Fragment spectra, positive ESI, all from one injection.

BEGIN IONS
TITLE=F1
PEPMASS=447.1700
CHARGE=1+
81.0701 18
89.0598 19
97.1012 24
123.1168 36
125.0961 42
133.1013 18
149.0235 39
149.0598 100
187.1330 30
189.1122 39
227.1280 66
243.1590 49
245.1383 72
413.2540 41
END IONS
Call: Fragments with one fitting formula: 133.1013 C10H13+, 123.1168 C9H15+, 97.1012 C7H13+, 89.0598 C4H9O2+, 81.0701 C6H9+. Candidate ion formulas, none certain: C16H31O14+ (score 0.41, explains 94%). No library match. tR 199 s.

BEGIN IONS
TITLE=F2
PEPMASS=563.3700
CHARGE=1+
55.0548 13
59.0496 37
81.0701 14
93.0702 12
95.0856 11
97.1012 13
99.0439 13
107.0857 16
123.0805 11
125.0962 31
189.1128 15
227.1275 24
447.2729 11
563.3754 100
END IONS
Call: Fragments with one fitting formula: 107.0857 C8H11+, 97.1012 C7H13+, 95.0856 C7H11+, 93.0702 C7H9+, 81.0701 C6H9+, 59.0496 C3H7O+, 55.0548 C4H7+. Candidate ion formulas, none certain: C31H51N2O7+ (score 0.15, explains 100%); C36H51O5+ (score 0.10, explains 96%). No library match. tR 199 s.

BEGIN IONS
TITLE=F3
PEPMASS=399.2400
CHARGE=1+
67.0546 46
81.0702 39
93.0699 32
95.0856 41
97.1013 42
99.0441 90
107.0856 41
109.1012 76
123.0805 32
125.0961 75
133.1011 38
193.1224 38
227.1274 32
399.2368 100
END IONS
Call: C21H35O7+; most likely C21H34O7 as [M+H]+. No structure assigned. Confidence 0.71. tR 199 s.
Annotated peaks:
67.0546 C5H7+
81.0702 C6H9+
93.0699 C7H9+
95.0856 C7H11+
97.1013 C7H13+
99.0441 C5H7O2+
107.0856 C8H11+
109.1012 C8H13+
123.0805 C8H11O+
125.0961 C8H13O+
133.1011 C10H13+
193.1224 C12H17O2+
227.1274 C12H19O4+
399.2368 C21H35O7+ (precursor)

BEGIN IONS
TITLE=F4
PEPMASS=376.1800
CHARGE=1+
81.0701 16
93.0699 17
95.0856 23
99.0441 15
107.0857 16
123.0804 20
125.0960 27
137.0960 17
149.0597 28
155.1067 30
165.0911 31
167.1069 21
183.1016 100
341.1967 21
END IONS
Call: Fragments with one fitting formula: 107.0857 C8H11+, 95.0856 C7H11+, 93.0699 C7H9+, 81.0701 C6H9+. Candidate ion formulas, none certain: C13H30NO11+ (score 0.08, explains 91%). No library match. tR 200 s.

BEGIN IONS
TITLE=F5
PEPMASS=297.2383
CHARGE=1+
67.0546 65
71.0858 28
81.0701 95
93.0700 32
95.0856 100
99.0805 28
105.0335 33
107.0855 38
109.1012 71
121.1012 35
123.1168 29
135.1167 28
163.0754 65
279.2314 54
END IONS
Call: Fragments with one fitting formula: 95.0856 C7H11+, 93.0700 C7H9+, 81.0701 C6H9+, 71.0858 C5H11+, 67.0546 C5H7+. No formula scored well. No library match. tR 200 s.

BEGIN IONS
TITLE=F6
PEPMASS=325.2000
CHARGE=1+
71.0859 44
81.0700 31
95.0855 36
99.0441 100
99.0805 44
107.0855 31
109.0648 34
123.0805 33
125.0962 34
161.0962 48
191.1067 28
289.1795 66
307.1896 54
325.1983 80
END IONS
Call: Precursor loses H2O to 307.1896, 2 H2O to 289.1795. Fragments with one fitting formula: 107.0855 C8H11+, 95.0855 C7H11+, 81.0700 C6H9+, 71.0859 C5H11+. No formula scored well. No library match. tR 199 s.

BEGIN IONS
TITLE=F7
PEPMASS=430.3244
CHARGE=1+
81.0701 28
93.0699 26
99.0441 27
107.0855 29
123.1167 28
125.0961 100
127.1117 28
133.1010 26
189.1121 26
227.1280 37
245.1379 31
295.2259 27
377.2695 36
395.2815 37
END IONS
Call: Fragments with one fitting formula: 133.1010 C10H13+, 123.1167 C9H15+, 107.0855 C8H11+, 93.0699 C7H9+, 81.0701 C6H9+. No formula scored well. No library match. tR 199 s.

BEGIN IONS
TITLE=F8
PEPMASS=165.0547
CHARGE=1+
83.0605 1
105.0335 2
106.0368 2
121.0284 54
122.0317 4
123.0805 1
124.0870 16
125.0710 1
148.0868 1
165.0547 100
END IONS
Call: Ion formula probably C9H9O3+. Confidence 0.67. tR 200 s.
Annotated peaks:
121.0284 C7H5O2+ (loss of C2H4O)
165.0547 C9H9O3+ (precursor)

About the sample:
Species: Homo sapiens
Acquired on: Q Exactive
Study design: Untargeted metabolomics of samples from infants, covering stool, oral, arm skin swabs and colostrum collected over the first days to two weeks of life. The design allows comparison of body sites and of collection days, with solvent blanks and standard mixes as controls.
Run details: time: day 8; material: oral cavity swab; method: C18 reverse phase, positive ESI, Q Exactive; extract: ethanol-water (9:1)
